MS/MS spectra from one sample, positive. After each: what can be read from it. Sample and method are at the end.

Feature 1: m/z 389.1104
MID (8-33%): 98.990 207.052 208.032 209.040 254.932 261.071 282.046 283.052 299.058 303.886 347.171 371.070 387.095
HIGH (33-100%): 207.032 223.062 225.043 226.041 281.049
Call: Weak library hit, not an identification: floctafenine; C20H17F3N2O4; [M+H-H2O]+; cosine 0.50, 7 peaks. Observed at 390 s.

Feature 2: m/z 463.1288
MID (8-33%): 209.010 209.035 224.062 226.040 227.033 266.021 282.052 283.025 283.045 285.006 300.060 301.055 355.065
HIGH (33-100%): 207.032 223.064 225.041 281.049 299.058
Call: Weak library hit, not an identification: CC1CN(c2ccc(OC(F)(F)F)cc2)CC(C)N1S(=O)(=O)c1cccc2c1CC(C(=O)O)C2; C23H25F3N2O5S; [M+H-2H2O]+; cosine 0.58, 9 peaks. Observed at 431 s.

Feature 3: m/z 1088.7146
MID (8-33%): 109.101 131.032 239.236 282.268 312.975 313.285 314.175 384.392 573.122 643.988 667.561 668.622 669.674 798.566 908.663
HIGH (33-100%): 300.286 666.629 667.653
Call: Best ion formula, uncertain: C54H107NO18P+. This scan alone may not settle the call. Estimated probability 0.73. Observed at 449 s.
Ranked candidates for C54H106NO18P [M+H]+: 0.13 MIPC t18:0/24:0, CCCCCCCCCCCCCCCCCCCCCCC(O)C(=O)NC(COP(=O)(O)OC1C(O)C(O)C(O)C(O)C1OC1OC(CO)C(O)C(O)C1O)C(O)C(O)CCCCCCCCCCCCCC | 0.08 MIPC t20:0/22:0, CCCCCCCCCCCCCCCCCCCCC(O)C(=O)NC(COP(=O)(O)OC1C(O)C(O)C(O)C(O)C1OC1OC(CO)C(O)C(O)C1O)C(O)C(O)CCCCCCCCCCCCCCCC | 0.79 none of these

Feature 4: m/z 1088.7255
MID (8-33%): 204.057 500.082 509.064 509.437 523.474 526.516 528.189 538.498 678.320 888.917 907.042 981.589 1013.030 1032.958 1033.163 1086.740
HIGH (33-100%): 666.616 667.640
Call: Best ion formula, uncertain: C54H107NO18P+. This scan alone may not settle the call. Observed at 462 s.

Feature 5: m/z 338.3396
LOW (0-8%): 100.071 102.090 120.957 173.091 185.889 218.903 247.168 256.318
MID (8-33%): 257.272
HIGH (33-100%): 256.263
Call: Tentatively N-cyclohexylhexadecanamide, CCCCCCCCCCCCCCCC(=O)NC1CCCCC1 or a related isomer (C22H43NO, [M+H]+). This scan alone may not settle the call. Estimated probability 0.64. Observed at 499 s.
Ranked candidates for C22H43NO [M+H]+: 0.64 N-cyclohexylhexadecanamide, CCCCCCCCCCCCCCCC(=O)NC1CCCCC1 | 0.36 none of these

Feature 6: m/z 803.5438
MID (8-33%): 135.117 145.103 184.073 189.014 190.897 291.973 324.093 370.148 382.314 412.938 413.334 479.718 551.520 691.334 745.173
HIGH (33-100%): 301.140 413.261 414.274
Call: Best ion formula, uncertain: C48H76NaO8+. Some main peaks are unassigned, so the spectrum may be mixed. Observed at 509 s.

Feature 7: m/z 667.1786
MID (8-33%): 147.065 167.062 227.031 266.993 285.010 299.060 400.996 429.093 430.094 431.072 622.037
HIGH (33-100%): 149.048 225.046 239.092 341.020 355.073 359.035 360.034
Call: Likely siloxane background ion. This scan alone may not settle the call. Estimated probability 0.93. Observed at 523 s.

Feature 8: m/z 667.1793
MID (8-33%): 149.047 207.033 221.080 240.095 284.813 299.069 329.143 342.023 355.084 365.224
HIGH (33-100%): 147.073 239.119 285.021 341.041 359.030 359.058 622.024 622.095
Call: Likely siloxane background ion. This scan alone may not settle the call. Estimated probability 0.93. Observed at 524 s.

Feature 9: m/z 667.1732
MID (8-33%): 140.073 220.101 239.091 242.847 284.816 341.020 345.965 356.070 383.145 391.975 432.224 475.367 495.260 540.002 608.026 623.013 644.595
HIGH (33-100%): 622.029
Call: Likely siloxane background ion. This scan alone may not settle the call. Estimated probability 0.92. Observed at 528 s.

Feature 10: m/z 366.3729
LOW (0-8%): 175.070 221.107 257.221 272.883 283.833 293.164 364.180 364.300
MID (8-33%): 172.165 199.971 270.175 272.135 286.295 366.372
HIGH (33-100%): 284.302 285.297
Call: Ion formula C24H48NO+; adduct and structure open. This scan alone may not settle the call. Some main peaks are unassigned, so the spectrum may be mixed. Observed at 530 s.

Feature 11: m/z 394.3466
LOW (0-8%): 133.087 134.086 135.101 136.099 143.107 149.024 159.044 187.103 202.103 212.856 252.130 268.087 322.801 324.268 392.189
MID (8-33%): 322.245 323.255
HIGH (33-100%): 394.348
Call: Best ion formula, uncertain: C28H44N+. This scan alone may not settle the call. Observed at 544 s.

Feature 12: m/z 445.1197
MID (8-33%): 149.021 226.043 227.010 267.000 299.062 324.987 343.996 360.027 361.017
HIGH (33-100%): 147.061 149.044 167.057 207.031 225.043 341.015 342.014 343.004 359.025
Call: Likely siloxane background ion. Estimated probability 0.95. Observed at 550 s.

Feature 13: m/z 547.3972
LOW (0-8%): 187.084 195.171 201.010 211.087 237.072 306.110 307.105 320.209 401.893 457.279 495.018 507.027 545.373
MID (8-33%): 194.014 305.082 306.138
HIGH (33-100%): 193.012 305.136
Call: Ion formula C33H55O6+; adduct and structure open. This scan alone may not settle the call. Observed at 592 s.

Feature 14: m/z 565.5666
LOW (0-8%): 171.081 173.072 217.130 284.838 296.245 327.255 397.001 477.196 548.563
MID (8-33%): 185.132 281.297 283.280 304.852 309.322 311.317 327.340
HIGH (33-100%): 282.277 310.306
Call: Tentatively N-[2-(hexadecanoylamino)ethyl]octadecanamide, CCCCCCCCCCCCCCCCCC(=O)NCCNC(=O)CCCCCCCCCCCCCCC or a related isomer (C36H72N2O2, [M+H]+). Estimated probability 0.52. Observed at 597 s.
Ranked candidates for C36H72N2O2 [M+H]+: 0.36 N-[2-(hexadecanoylamino)ethyl]octadecanamide, CCCCCCCCCCCCCCCCCC(=O)NCCNC(=O)CCCCCCCCCCCCCCC | 0.64 none of these

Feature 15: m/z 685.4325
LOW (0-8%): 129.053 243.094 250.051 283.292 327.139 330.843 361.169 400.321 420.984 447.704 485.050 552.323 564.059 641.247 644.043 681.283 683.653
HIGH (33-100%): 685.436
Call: Best ion formula, uncertain: C42H63NaO4P+. This ion alone may not settle the call. Observed at 621 s.

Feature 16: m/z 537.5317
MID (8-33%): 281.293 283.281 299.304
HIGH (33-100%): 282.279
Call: Likely formula C34H68N2O2 ([M+H]+, ion C34H69N2O2+). This scan alone may not settle the call. Estimated probability 0.92. Observed at 628 s.
Ranked candidates for C34H68N2O2 [M+H]+: 0.45 N-[2-(hexadecanoylamino)ethyl]hexadecanamide, CCCCCCCCCCCCCCCC(=O)NCCNC(=O)CCCCCCCCCCCCCCC | 0.55 none of these

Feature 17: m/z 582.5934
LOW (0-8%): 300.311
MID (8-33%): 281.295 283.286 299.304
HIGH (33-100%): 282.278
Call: Tentatively N-[2-(hexadecanoylamino)ethyl]octadecanamide, CCCCCCCCCCCCCCCCCC(=O)NCCNC(=O)CCCCCCCCCCCCCCC or a related isomer (C36H72N2O2, [M+NH4]+). Estimated probability 0.69. Observed at 628 s.
Ranked candidates for C36H72N2O2 [M+NH4]+: 0.69 N-[2-(hexadecanoylamino)ethyl]octadecanamide, CCCCCCCCCCCCCCCCCC(=O)NCCNC(=O)CCCCCCCCCCCCCCC | 0.31 none of these

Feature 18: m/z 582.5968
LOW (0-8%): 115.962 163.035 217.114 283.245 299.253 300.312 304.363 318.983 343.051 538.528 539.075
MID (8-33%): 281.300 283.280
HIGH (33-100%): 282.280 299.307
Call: Tentatively N-[2-(hexadecanoylamino)ethyl]octadecanamide, CCCCCCCCCCCCCCCCCC(=O)NCCNC(=O)CCCCCCCCCCCCCCC or a related isomer (C36H72N2O2, [M+NH4]+). This scan alone may not settle the call. Estimated probability 0.67. Observed at 629 s.
Ranked candidates for C36H72N2O2 [M+NH4]+: 0.67 N-[2-(hexadecanoylamino)ethyl]octadecanamide, CCCCCCCCCCCCCCCCCC(=O)NCCNC(=O)CCCCCCCCCCCCCCC | 0.33 none of these

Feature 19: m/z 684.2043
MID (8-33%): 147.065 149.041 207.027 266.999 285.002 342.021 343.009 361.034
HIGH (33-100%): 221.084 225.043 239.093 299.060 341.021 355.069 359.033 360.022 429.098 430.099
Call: Likely siloxane background ion. Estimated probability 0.95. Observed at 648 s.

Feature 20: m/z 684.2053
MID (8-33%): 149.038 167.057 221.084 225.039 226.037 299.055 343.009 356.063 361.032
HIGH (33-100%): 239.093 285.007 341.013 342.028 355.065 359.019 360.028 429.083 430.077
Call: Likely siloxane background ion. This scan alone may not settle the call. Estimated probability 0.93. Observed at 649 s.

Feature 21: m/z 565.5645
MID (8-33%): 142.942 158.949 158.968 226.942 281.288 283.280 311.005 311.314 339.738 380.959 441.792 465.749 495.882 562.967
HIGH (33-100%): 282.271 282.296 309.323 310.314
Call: Best ion formula, uncertain: C36H73N2O2+. Some main peaks are unassigned, so the spectrum may be mixed. Observed at 690 s.

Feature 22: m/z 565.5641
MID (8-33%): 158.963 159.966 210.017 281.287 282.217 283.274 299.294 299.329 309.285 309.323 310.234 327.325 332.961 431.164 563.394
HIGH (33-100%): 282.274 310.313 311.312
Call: Ion formula C36H73N2O2+; adduct and structure open. This scan alone may not settle the call. Some main peaks are unassigned, so the spectrum may be mixed. Observed at 690 s.

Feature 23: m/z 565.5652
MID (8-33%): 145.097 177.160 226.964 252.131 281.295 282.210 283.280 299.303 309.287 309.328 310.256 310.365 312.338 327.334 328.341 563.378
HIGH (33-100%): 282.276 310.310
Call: Likely formula C36H72N2O2 ([M+H]+, ion C36H73N2O2+). Some main peaks are unassigned, so the spectrum may be mixed. Observed at 691 s.

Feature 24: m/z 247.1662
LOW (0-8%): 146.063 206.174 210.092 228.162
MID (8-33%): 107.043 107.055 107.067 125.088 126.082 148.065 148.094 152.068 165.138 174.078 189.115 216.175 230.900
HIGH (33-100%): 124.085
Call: Ion formula C12H19N6+; adduct and structure open. This scan alone may not settle the call. Some main peaks are unassigned, so the spectrum may be mixed. Observed at 736 s.

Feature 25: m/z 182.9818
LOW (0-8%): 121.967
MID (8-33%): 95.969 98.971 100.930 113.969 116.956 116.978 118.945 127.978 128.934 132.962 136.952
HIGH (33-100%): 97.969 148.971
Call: Likely inorganic or metal-containing ion. Estimated probability 0.80. Observed at 785 s.

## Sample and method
Acquired on: maXis
Run details: method: UPLC C18 reversed phase, maXis Q-TOF, ESI positive; run type: blank
Project: Fungus-growing T. septentrionalis Gardens Extracts LC-MS/MS
Repository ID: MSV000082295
